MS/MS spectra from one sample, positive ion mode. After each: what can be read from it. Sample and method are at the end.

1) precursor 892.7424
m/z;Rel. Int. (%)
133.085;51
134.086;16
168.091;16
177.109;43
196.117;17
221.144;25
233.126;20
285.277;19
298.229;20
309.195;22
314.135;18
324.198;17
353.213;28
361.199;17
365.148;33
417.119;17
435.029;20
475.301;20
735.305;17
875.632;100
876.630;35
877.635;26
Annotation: Tentative composition C57H98NO6+. A better scan would help confirm this. Observed at 431 s.
Assigned peaks: 196.117 C7H18NO5+; 285.277 C18H37O2+; 314.135 C18H20NO4+; 324.198 C21H26NO2+; 361.199 C21H29O5+

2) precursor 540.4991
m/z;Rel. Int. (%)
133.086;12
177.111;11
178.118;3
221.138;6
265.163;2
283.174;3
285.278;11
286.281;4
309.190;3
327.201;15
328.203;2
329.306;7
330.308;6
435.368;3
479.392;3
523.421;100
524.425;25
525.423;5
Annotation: Tentative composition C33H66NO4+. Some main peaks are unassigned, so the spectrum may be mixed. Observed at 441 s.

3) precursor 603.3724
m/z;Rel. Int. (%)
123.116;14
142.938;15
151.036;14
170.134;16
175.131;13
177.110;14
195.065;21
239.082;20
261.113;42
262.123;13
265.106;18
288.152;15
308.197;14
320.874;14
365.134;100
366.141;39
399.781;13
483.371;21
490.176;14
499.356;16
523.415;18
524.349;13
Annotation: Tentative composition C28H59O11S+. Another ion of the same compound would help confirm this. Observed at 451 s.

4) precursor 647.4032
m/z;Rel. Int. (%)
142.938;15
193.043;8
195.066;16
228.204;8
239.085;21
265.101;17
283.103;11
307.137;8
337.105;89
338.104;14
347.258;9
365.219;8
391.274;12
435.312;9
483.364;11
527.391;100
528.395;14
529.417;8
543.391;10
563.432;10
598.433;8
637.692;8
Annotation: Tentative composition C30H63O12S+. Another ion of the same compound would help confirm this. Observed at 453 s.

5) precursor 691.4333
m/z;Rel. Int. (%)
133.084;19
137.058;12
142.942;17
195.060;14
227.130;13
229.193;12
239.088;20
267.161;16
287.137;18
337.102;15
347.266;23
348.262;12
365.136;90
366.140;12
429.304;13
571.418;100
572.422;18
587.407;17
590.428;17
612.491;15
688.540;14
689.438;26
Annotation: Tentative composition C32H67O13S+. Another ion of the same compound would help confirm this. Observed at 456 s.

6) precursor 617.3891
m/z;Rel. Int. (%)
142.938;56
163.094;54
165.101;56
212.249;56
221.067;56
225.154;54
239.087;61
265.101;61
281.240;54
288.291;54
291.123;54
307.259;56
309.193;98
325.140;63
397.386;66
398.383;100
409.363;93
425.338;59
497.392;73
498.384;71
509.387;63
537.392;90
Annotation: Tentative composition C29H61O11S+. Another ion of the same compound would help confirm this. Observed at 491 s.

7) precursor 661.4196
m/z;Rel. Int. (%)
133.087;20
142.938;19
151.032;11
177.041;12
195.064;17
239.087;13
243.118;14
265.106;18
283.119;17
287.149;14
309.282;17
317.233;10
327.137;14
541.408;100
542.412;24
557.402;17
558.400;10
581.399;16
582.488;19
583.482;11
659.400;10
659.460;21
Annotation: Tentative composition C31H65O12S+. Another ion of the same compound would help confirm this. Observed at 494 s.

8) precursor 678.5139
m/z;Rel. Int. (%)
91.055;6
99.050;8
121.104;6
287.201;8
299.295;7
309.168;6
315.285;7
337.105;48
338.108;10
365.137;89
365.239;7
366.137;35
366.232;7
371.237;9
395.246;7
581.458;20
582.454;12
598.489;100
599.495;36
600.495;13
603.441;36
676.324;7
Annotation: Tentative composition C36H72NO10+. Another ion of the same compound would help confirm this. Observed at 495 s.

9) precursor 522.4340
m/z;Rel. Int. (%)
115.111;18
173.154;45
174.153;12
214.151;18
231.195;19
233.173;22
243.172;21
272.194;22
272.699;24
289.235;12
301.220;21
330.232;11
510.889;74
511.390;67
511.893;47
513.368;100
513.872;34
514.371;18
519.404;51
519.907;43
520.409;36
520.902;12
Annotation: Tentative composition C28H60NO7+. A better scan would help confirm this. Observed at 500 s.

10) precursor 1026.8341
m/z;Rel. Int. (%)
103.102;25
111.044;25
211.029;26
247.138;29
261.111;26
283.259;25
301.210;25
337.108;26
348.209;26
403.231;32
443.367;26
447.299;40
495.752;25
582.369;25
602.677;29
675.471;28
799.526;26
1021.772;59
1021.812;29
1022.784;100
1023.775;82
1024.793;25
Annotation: Tentative composition C56H116NO14+. Another ion of the same compound would help confirm this. Observed at 500 s.

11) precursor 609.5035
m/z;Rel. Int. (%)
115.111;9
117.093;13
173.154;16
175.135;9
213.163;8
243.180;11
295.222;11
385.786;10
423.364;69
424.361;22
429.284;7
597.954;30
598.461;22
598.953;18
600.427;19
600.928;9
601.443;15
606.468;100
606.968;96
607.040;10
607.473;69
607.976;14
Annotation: Tentative composition C32H69N2O8+. Another ion of the same compound would help confirm this. Observed at 532 s.

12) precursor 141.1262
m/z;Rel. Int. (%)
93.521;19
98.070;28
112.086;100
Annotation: Tentative composition C9H17O+. A better scan would help confirm this. Observed at 587 s.
Structure candidates for C9H16O [M+H]+, most likely first: 3-nonen-2-one, CCCCCC=CC(C)=O, p=21%; 2-Nonenal, CCCCCCC=CC=O, p=4%; other, p=75%

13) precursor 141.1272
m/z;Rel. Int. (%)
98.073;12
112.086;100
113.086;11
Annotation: Tentative composition C9H17O+. Observed at 588 s.
Structure candidates for C9H16O [M+H]+, most likely first: 3-nonen-2-one, CCCCCC=CC(C)=O, p=10%; other, p=90%

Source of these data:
Source: Homo sapiens
Instrument: maXis
Preparation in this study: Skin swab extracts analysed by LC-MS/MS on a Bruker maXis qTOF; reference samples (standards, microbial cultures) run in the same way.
Material: skin swab
Data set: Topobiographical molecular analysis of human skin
